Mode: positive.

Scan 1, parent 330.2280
86.0970=17 = C5H12N+, 99.0444=11 = C5H7O2+, 116.0709=11 = C5H10NO2+, 123.0442=17 = C7H7O2+, 169.0494=61 = C8H9O4+, 173.0809=17 = C8H13O4+, 177.0674=47, 190.1074=18 = C8H16NO4+, 200.1029=12, 228.1592=71 = C12H22NO3+, 230.1384=82 = C11H20NO4+, 231.1418=14, 287.0806=55, 330.2286=100 = C17H32NO5+ precursor
Assignment: C17H32NO5+; most likely C17H31NO5 as [M+H]+. No structure assigned. This scan alone may not settle the call. Estimated probability 0.73. It comes off at 2.0 min.
Candidates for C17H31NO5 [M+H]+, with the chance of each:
- CCOC(=O)CCC(=O)OCCN1C(C)(C)CC(O)CC1(C)C (in silico): 0.11
- CCOC(=O)CCC(=O)OC(C)N1C(C)(C)CC(O)CC1(C)C: 0.06
- none of these: 0.83

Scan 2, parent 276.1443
88.0399=7 = C3H6NO2+, 116.0345=100 = C4H6NO3+, 117.0378=4, 132.0658=4, 134.0446=3, 135.0440=14 = C8H7O2+, 142.0777=11 = C11H10+•, 162.0396=69 = C5H8NO5+, 163.0429=4, 174.9693=3, 188.0708=6 = C11H10NO2+, 205.0983=3, 230.1387=6 = C11H20NO4+, 276.1483=13
Assignment: Best ion formula, uncertain: C12H22NO6+. Estimated probability 0.69. It comes off at 1.6 min.

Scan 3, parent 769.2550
123.0442=49 = C7H7O2+, 124.0490=4, 139.0389=100 = C7H7O3+, 140.0421=7, 147.0441=12 = C9H7O2+, 153.0567=4, 165.0545=23 = C9H9O3+, 181.0519=4, 185.0807=36 = C9H13O4+, 186.0870=4, 207.0649=8 = C11H11O4+, 291.0859=49 = C15H15O6+, 292.0891=9, 397.1463=18
Assignment: Best ion formula, uncertain: C35H45O19+. Estimated probability 0.67. It comes off at 1.8 min.

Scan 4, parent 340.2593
96.0812=20 = C6H10N+, 113.1076=9 = C6H13N2+, 114.0916=22 = C6H12NO+, 209.1647=51 = C12H21N2O+, 210.1677=8, 226.1911=7 = C12H24N3O+, 227.1752=24 = C12H23N2O2+, 228.1787=3, 322.2486=95 = C18H32N3O2+, 323.2519=24, 340.2591=100 = C18H34N3O3+ precursor
Assignment: [M+H]+ of C18H33N3O3, probably O=C1CCCCCNC(=O)CCCCCNC(=O)CCCCCN1. Likely class: Lactams. Estimated probability 0.74. It comes off at 2.0 min.
Candidates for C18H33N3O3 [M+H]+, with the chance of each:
- O=C1CCCCCNC(=O)CCCCCNC(=O)CCCCCN1: 0.74
- none of these: 0.26

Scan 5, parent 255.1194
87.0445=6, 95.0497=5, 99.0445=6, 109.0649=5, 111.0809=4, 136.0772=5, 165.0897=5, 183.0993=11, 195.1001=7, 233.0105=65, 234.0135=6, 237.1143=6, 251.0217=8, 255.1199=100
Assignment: Best ion formula, uncertain: C11H20NaO5+. This ion alone may not settle the call. It comes off at 1.7 min.

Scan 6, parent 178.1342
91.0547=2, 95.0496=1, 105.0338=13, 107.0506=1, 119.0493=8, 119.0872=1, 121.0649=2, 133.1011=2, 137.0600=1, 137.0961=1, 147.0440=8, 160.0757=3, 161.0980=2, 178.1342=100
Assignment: Best ion formula, uncertain: C10H16N3+. The call may need more than this one scan. It comes off at 1.6 min.

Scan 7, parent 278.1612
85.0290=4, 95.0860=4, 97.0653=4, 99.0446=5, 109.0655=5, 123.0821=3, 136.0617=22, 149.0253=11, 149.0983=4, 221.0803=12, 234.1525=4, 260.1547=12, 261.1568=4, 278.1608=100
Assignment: Low-mass fragments fit 99.0446 C5H7O2+, 97.0653 C6H9O+, 95.0860 C7H11+, 85.0290 C4H5O2+. It comes off at 2.0 min.

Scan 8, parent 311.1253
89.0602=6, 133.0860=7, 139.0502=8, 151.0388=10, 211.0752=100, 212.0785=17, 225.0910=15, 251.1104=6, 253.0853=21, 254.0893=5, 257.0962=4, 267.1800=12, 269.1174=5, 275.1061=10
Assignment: Best ion formula, uncertain: C14H19N2O6+. The call may need more than this one scan. Much of the strong signal is not assigned to this ion. It comes off at 2.0 min.

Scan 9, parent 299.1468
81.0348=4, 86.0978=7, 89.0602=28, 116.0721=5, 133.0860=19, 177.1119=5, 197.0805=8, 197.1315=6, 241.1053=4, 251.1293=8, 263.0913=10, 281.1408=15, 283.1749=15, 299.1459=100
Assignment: Low-mass fragments fit 89.0602 C4H9O2+. It comes off at 1.7 min.

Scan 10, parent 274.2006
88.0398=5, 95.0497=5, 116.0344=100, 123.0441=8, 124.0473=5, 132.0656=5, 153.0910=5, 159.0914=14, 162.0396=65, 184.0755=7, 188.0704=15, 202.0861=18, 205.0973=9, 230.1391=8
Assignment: Best ion formula, uncertain: C14H28NO4+. This scan alone may not settle the call. Much of the strong signal is not assigned to this ion. It comes off at 1.7 min.

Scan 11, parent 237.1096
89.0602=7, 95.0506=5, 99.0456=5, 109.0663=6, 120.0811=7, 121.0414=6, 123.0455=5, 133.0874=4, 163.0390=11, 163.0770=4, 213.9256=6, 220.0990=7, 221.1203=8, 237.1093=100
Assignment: Low-mass fragments fit 120.0811 C8H10N+, 89.0602 C4H9O2+. It comes off at 1.6 min.

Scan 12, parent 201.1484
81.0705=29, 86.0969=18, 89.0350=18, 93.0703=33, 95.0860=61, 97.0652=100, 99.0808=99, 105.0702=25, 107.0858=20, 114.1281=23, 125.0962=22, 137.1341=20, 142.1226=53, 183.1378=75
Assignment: Mass differences fit H2O to 183.1378. Low-mass fragments fit 125.0962 C8H13O+, 99.0808 C6H11O+, 97.0652 C6H9O+, 95.0860 C7H11+, 81.0705 C6H9+. It comes off at 1.9 min.

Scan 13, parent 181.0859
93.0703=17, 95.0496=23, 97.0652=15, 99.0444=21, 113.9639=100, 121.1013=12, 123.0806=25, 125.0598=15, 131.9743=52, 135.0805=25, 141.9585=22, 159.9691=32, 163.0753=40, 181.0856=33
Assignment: Best ion formula, uncertain: C10H13O3+. It comes off at 2.0 min.

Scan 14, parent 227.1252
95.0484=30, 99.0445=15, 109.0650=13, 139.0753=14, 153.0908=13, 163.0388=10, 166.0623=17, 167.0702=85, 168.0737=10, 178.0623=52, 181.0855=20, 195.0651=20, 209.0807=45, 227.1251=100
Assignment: Unassigned. It comes off at 1.8 min.

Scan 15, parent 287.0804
79.0549=2, 81.0705=8 = C6H9+, 86.0969=2, 97.0053=13 = CH6O3P+, 99.0808=8 = C6H11O+, 111.0209=5 = C2H8O3P+, 123.0442=3, 135.0205=5 = C4H8O3P+, 177.0674=100 = C7H14O3P+ from *CC1(CC)COP(C)(=O)OC1, 178.0708=9, 287.0804=34 = C9H21O6P2+ precursor
Assignment: [M+H]+ of C9H20O6P2, probably CCC1(COP(C)(=O)OC)COP(C)(=O)OC1. Likely class: Organooxygen compounds. Estimated probability 0.77. It comes off at 2.0 min.
Candidates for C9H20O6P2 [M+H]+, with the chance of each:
- CCC1(COP(C)(=O)OC)COP(C)(=O)OC1: 0.77
- none of these: 0.23

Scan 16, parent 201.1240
81.0704=4 = C6H9+, 95.0860=25 = C7H11+, 97.0652=6 = C6H9O+, 97.1016=11 = C7H13+, 99.0808=4, 112.1124=3, 123.0806=12 = C8H11O+, 139.0753=4, 140.1069=60 = C8H14NO+, 141.1104=7, 156.1383=100, 157.1418=4, 158.1175=17 = C8H16NO2+, 184.1324=3
Assignment: Best ion formula, uncertain: C9H17N2O3+. The call may need more than this one scan. Estimated probability 0.60. It comes off at 1.7 min.

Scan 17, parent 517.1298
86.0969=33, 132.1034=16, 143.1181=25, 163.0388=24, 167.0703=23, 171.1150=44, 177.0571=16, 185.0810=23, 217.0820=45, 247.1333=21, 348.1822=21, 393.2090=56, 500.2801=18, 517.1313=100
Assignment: Low-mass fragments fit 143.1181 C7H15N2O+, 86.0969 C5H12N+. It comes off at 1.9 min.

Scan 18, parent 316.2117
81.0704=6 = C6H9+, 85.0401=8, 102.0917=100 = C5H12NO+, 103.0949=6, 115.0392=5 = C5H7O3+, 116.0708=20 = C5H10NO2+, 123.1169=24 = C9H15+, 159.0763=9, 182.0925=5, 197.0806=5, 200.1028=37, 263.0912=7, 300.1913=9, 316.2115=60 = C16H30NO5+ precursor
Assignment: C16H30NO5+; most likely C16H29NO5 as [M+H]+. No structure assigned. Estimated probability 0.85. It comes off at 1.7 min.
Candidates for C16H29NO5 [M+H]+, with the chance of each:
- COC(=O)CCC(=O)OCCN1C(C)(C)CC(O)CC1(C)C: 0.13
- none of these: 0.87

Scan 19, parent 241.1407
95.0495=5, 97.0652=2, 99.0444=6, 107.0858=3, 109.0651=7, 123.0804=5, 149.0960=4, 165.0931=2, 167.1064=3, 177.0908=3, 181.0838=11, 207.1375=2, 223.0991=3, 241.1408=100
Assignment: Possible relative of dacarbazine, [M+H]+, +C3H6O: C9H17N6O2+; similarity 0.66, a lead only. It comes off at 1.7 min.

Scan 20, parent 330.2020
85.0401=21 = C3H5N2O+, 86.0978=7, 116.0708=42 = C5H10NO2+, 137.0708=20 = C7H9N2O+, 154.1227=10 = C9H16NO+, 155.1067=8 = C9H15O2+, 177.0674=52, 182.0923=20 = C8H12N3O2+, 200.1029=100 = C8H14N3O3+, 201.1068=10, 215.1389=25 = C10H19N2O3+, 287.0804=56, 312.1910=14 = C15H26N3O4+, 330.2017=68 = C15H28N3O5+ precursor
Assignment: Best ion formula, uncertain: C15H28N3O5+. This scan alone may not settle the call. Estimated probability 0.64. It comes off at 1.9 min.

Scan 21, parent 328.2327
86.0979=4, 87.0445=5 = C4H7O2+, 89.0602=68 = C4H9O2+, 90.0644=4, 116.0708=6, 133.0859=53 = C6H13O3+, 139.0390=7 = C7H7O3+, 177.1146=21 = C11H15NO+•, 195.1227=5 = C8H19O5+, 200.1029=5, 268.1584=4, 283.1747=100 = C12H27O7+, 284.1782=16, 328.2332=8 = C14H34NO7+ precursor
Assignment: Best ion formula, uncertain: C14H34NO7+. Likely class: Organooxygen compounds. Estimated probability 0.90. It comes off at 1.6 min.

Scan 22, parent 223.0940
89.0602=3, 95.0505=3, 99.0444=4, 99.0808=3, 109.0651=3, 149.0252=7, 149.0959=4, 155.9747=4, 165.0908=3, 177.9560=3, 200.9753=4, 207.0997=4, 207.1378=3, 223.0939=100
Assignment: C10H16NaO4+; most likely C10H16O4 as [M+Na]+. No structure assigned. It comes off at 1.7 min.

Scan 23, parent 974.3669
97.0287=6 = C5H5O2+, 115.0392=9 = C5H7O3+, 133.0496=8 = C5H9O4+, 153.0545=10 = C8H9O3+, 185.0808=100 = C9H13O4+, 186.0842=9, 194.0572=5, 197.0804=6 = C10H13O4+, 209.0806=22 = C11H13O4+, 227.0911=15 = C11H15O5+, 251.0910=6 = C13H15O5+, 281.1018=15 = C14H17O6+, 317.1220=6 = C14H21O8+, 498.1490=8 = C36H20NO2+
Assignment: Best ion formula, uncertain: C40H64NO26+. Estimated probability 0.67. It comes off at 1.9 min.

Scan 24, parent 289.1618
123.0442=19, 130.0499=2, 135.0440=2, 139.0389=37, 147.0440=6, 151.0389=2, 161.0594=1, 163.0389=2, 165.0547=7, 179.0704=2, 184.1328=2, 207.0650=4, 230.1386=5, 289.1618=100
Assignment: Unknown. It comes off at 2.0 min.

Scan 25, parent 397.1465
110.0716=4, 139.0405=2, 167.0701=11 = C9H11O3+, 184.0734=2 = C9H12O4+•, 185.0422=4 = C6H10NaO5+, 185.0807=2 = C9H13O4+, 234.0862=12 = C11H15NaO4+•, 235.0936=15 = C11H16NaO4+, 236.0977=2, 308.1970=3, 337.1743=2, 352.1861=4, 353.0195=2, 397.1458=100 = C17H26NaO9+ precursor
Assignment: C17H26NaO9+; most likely C17H26O9 as [M+Na]+. No structure assigned. Estimated probability 0.77. It comes off at 1.8 min.

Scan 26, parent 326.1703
89.0603=2, 95.0608=3, 103.0393=3, 110.0715=10 = C5H8N3+, 156.0765=3, 253.1544=4 = C13H21N2O3+, 262.1549=8 = C14H20N3O2+, 265.1558=6 = C14H21N2O3+, 280.1652=100 = C14H22N3O3+, 281.1700=18, 282.1815=2, 309.1668=2, 326.1700=95 = C15H24N3O5+ precursor
Assignment: C15H24N3O5+; most likely C15H23N3O5 as [M+H]+. No structure assigned. Likely class: Carboxylic acids and derivatives. Estimated probability 0.82. It comes off at 1.7 min.
Candidates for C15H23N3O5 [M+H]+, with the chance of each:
- O=C(O)CCCCCCCC(=O)NC(Cc1cnc[nH]1)C(=O)O (in silico): 0.20
- none of these: 0.80

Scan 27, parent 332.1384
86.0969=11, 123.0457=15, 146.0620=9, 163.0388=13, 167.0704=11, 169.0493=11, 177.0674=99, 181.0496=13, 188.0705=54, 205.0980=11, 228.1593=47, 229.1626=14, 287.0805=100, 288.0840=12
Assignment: Mass differences fit C2H7N to 287.0805. Low-mass fragments fit 86.0969 C5H12N+. It comes off at 2.0 min.

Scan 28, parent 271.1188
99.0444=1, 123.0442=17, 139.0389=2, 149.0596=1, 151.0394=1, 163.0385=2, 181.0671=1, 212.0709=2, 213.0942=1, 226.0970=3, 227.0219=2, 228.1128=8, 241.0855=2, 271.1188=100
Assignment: Mass differences fit HNCO to 228.1128, CH3NO to 226.0970. Ranked ion formulas (unconfirmed): C14H15N4O2+ 0.60. The first would be C14H14N4O2 as [M+H]+. Assuming C14H15N4O2+: assigned ions: 228.1128 C13H14N3O+, 226.0970 C13H12N3O+, 212.0709 C13H10NO2+, 149.0596 C9H9O2+, 123.0442 C7H7O2+, 99.0444 C5H7O2+. It comes off at 1.7 min.

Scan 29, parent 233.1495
83.0860=10 = C6H11+, 85.0402=65 = C3H5N2O+, 95.0859=12 = C7H11+, 98.0241=11 = C4H4NO2+, 109.1027=7, 115.0518=17, 118.0500=22 = C4H8NO3+, 154.1226=34 = C9H16NO+, 155.1066=10 = C9H15O2+, 157.0859=10 = C8H13O3+, 172.1330=21 = C9H18NO2+, 199.0964=9, 215.1394=7 = C10H19N2O3+, 233.1495=100 = C10H21N2O4+ precursor
Assignment: C10H21N2O4+; most likely C10H20N2O4 as [M+H]+. No structure assigned. Estimated probability 0.79. It comes off at 1.8 min.

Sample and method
Organism: Homo sapiens
Acquired on: Q Exactive
Preparation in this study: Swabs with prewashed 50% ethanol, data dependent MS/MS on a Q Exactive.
Extract: 50% ethanol swab
Material: skin or object surface swab
Dataset: MS Group 4 Person 4.1 through 4.4
MassIVE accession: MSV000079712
